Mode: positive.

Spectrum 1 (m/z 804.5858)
Top (>50%):
420.3581 [C23H51NO3P+]
High (15-50%):
385.3157 / 760.6586 / 786.6528
Mid (4-15%):
421.0973 / 663.6709 / 761.6311
ID: The ion is C47H83NO7P+. Likely class: Glycerophospholipids. A better scan would help confirm this. (p = 0.98). Retention time: 3493 s.

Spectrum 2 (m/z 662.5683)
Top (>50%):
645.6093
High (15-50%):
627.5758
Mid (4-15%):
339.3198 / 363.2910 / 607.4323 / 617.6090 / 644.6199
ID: Tentative composition C41H76NO5+. Much of the strong signal is not assigned to this ion. Retention time: 3472 s.

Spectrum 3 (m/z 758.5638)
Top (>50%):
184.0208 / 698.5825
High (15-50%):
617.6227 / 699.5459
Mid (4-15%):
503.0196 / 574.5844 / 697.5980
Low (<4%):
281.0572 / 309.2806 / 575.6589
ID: Tentative composition C42H81NO8P+. A better scan would help confirm this. Retention time: 3466 s.

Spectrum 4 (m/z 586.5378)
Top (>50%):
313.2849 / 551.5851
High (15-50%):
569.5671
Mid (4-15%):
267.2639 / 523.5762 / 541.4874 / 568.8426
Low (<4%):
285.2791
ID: Tentative composition C35H72NO5+. A better scan would help confirm this. Much of the strong signal is not assigned to this ion. Retention time: 3492 s.

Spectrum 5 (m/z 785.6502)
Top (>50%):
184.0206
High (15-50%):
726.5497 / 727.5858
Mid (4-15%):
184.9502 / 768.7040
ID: Tentative composition C45H90N2O6P+. A better scan would help confirm this. Much of the strong signal is not assigned to this ion. Retention time: 3474 s.

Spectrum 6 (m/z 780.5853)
Top (>50%):
639.6066 [C44H79O2+]
High (15-50%):
364.2571 / 390.2896 / 391.3060 [C24H41NO3+•] / 392.2973 / 393.2960 / 417.3518 [C31H45+] / 762.6472
Mid (4-15%):
388.2964 [C21H43NO3P+] / 721.5348 [C42H76NO6P+•]
ID: The ion is C45H83NO7P+. Likely class: Glycerophospholipids. A better scan would help confirm this. (p = 0.96). Retention time: 3453 s.

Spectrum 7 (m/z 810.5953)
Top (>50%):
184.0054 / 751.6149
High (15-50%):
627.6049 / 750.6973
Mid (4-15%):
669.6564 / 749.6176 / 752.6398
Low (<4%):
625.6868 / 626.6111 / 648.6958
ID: Tentative composition C46H85NO8P+. A better scan would help confirm this. Much of the strong signal is not assigned to this ion. Retention time: 3464 s.

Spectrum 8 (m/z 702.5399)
Top (>50%):
364.2883
High (15-50%):
339.2912 [C24H37N+•] / 390.3146 / 684.6041
Low (<4%):
313.3036
ID: The ion is C39H77NO7P+. Likely class: Glycerophospholipids. A better scan would help confirm this. (p = 0.97). Retention time: 3460 s.

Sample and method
Species: Mus musculus
MS platform: LTQ Orbitrap Velos Pro
Sample metadata: method: lipidomics LC-MS/MS positive mode, LTQ Orbitrap Velos Pro; time: 7 days; treatment: mock inoculation (PBS); material: lung
Title: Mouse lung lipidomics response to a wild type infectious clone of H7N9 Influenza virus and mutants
Keywords: omics, lipidomics, H7N9
